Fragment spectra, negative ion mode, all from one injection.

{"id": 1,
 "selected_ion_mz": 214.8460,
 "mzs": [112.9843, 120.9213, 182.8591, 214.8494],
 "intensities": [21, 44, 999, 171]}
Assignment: Reads as inorganic or metal-containing ion. A better scan would help confirm this. The spectrum may be mixed. tR 1695 s. Collision energy 21.5.

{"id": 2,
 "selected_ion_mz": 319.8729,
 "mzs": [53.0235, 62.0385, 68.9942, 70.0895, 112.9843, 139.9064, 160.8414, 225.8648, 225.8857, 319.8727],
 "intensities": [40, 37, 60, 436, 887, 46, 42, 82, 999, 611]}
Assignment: Reads as inorganic or metal-containing ion. tR 1692 s. Collision energy 21.5.

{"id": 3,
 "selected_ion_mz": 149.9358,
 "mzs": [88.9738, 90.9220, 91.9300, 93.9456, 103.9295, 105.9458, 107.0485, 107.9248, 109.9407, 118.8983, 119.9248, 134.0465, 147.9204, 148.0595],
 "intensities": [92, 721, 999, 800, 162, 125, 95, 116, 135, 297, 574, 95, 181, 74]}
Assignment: Reads as inorganic or metal-containing ion. tR 1692 s. Collision energy 21.5.

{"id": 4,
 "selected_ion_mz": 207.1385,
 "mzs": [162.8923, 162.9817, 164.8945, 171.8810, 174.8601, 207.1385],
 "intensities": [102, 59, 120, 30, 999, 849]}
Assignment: Reads as inorganic or metal-containing ion. The spectrum may be mixed. tR 1693 s. Collision energy 21.5.

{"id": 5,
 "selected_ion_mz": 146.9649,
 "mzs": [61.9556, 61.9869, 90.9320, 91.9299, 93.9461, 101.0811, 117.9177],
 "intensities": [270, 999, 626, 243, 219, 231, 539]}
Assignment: Reads as inorganic or metal-containing ion. The spectrum may be mixed. tR 1689 s. Collision energy 21.5.

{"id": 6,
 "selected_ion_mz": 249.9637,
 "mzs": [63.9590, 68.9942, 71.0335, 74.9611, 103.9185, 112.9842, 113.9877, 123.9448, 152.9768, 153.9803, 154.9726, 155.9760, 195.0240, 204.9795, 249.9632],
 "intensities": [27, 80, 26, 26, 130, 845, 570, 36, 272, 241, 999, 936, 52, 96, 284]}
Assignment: Reads as inorganic or metal-containing ion. tR 1698 s. Collision energy 21.5.

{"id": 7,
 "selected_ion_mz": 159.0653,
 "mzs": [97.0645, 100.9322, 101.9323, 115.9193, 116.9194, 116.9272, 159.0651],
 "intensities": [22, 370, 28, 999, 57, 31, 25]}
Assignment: Reads as inorganic or metal-containing ion. The spectrum may be mixed. tR 1697 s. Collision energy 21.5.

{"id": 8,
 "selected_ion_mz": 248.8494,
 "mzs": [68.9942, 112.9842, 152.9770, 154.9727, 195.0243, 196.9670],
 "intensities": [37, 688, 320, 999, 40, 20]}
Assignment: Reads as inorganic or metal-containing ion. The spectrum may be mixed. tR 1690 s. Collision energy 21.5.

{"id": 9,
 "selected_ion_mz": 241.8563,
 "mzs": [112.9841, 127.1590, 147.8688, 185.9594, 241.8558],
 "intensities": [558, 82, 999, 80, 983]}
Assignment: Reads as inorganic or metal-containing ion. tR 1689 s. Collision energy 21.5.

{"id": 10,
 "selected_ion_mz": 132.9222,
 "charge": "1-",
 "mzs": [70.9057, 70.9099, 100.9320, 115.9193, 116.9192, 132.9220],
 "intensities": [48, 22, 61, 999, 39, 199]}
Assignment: Reads as inorganic or metal-containing ion. A better scan would help confirm this. tR 1691 s. Collision energy 21.5.

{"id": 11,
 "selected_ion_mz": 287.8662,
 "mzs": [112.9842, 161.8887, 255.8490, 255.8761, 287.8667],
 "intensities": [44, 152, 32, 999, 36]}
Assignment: Reads as inorganic or metal-containing ion. A better scan would help confirm this. tR 1692 s. Collision energy 21.5.

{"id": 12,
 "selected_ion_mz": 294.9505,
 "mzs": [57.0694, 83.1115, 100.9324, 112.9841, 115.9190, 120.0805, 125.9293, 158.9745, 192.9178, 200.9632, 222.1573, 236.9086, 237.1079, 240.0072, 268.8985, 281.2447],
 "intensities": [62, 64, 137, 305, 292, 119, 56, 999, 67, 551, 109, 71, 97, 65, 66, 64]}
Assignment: Reads as inorganic or metal-containing ion. tR 1695 s. Collision energy 21.5.

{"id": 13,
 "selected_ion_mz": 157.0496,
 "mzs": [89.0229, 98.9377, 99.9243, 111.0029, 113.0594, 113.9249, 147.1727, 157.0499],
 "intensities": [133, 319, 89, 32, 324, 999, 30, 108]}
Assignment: Reads as inorganic or metal-containing ion. A better scan would help confirm this. The spectrum may be mixed. tR 1691 s. Collision energy 21.5.

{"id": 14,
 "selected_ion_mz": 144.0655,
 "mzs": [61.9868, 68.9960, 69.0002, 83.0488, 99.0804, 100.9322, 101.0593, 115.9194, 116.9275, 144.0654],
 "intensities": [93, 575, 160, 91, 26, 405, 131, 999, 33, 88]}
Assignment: Reads as inorganic or metal-containing ion. tR 1689 s. Collision energy 21.5.

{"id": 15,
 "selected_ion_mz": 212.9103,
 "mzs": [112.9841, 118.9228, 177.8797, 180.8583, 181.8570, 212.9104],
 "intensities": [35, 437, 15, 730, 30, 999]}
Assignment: Reads as inorganic or metal-containing ion. tR 1696 s. Collision energy 21.5.

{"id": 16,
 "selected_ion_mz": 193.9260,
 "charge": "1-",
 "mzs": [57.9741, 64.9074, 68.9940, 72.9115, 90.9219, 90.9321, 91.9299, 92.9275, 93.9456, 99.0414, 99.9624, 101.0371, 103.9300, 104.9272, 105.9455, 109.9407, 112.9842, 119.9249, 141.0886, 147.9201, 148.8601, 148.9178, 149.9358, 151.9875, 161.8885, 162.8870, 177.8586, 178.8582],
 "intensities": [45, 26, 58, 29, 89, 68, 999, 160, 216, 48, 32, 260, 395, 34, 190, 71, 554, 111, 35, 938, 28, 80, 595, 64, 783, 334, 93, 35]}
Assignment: Reads as inorganic or metal-containing ion. tR 1696 s. Collision energy 21.5.

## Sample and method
Organism: Solanum lycopersicum
Acquired on: Thermo Q Exactive Plus Orbitrap
Extract: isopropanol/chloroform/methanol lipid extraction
Method: C30 reversed phase, negative mode
Strain: Moneymaker
Material: roots
Treatment: hypoxia (48 h waterlogging)
Study: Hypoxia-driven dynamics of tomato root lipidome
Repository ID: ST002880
